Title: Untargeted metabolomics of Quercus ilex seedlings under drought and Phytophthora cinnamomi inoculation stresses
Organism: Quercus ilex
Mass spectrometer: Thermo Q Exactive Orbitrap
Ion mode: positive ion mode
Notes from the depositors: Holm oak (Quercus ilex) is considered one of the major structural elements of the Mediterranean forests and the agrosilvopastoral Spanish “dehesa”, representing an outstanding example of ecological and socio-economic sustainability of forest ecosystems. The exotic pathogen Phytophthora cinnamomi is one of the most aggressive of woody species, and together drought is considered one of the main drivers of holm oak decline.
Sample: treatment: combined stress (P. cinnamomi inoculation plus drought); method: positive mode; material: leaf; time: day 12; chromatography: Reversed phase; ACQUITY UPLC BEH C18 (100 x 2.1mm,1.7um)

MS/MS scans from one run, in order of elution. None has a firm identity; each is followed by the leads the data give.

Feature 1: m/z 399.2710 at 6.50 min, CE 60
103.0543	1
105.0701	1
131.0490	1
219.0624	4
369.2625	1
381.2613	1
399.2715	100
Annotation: Ion formula probably C20H40NaO6+. This scan alone may not settle the call.

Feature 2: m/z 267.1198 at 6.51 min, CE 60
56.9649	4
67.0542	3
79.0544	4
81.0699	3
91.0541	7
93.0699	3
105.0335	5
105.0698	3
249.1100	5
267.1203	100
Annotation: Ion formula probably C12H20NaO5+. This spectrum alone may not be enough to confirm it. (p = 0.61).
Assigned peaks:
67.0542 = C5H7+
79.0544 = C6H7+ (C6H13NaO5 lost)
81.0699 = C6H9+ (C6H11NaO5 lost)
91.0541 = C7H7+ (C5H13NaO5 lost)
93.0699 = C7H9+ (C5H11NaO5 lost)
105.0335 = C7H5O+ (C5H15NaO4 lost)
105.0698 = C8H9+ (C4H11NaO5 lost)
249.1100 = C12H18NaO4+ (H2O lost)
267.1203 = C12H20NaO5+ (precursor)

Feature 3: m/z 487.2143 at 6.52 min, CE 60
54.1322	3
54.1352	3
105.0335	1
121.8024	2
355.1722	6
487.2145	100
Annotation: Ion formula C21H36NaO11+; adduct and structure open. This scan alone may not settle the call.

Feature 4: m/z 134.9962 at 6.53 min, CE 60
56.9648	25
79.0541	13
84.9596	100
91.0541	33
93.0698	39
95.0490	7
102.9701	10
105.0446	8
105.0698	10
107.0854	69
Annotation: Reads as inorganic or metal-containing ion. (p = 0.80) The spectrum may be mixed.

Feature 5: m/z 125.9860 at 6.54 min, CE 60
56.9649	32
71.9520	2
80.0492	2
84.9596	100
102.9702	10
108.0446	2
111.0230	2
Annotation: Probably not a sample metabolite as such: calcium adduct ion, CaC3H4NO2+. (p = 0.65)

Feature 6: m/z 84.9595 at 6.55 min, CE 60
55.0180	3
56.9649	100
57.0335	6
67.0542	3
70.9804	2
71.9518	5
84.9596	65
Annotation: Reads as inorganic or metal-containing ion. (p = 0.80)

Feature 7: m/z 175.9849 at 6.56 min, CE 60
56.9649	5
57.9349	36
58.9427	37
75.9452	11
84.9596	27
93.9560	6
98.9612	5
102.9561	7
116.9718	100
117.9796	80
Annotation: Reads as inorganic or metal-containing ion. (p = 0.80)

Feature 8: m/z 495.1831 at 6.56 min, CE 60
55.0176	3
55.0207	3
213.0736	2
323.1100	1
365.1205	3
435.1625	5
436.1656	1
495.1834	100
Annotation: C22H32NaO11+; most likely C22H32O11 as [M+Na]+. No structure assigned. (p = 0.88).
Assigned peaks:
55.0176 = C3H3O+
213.0736 = C8H14NaO5+
323.1100 = C14H20NaO7+ (C8H12O4 lost)
365.1205 = C16H22NaO8+ (C6H10O3 lost)
435.1625 = C20H28NaO9+ (C2H4O2 lost)
495.1834 = C22H32NaO11+ (precursor)
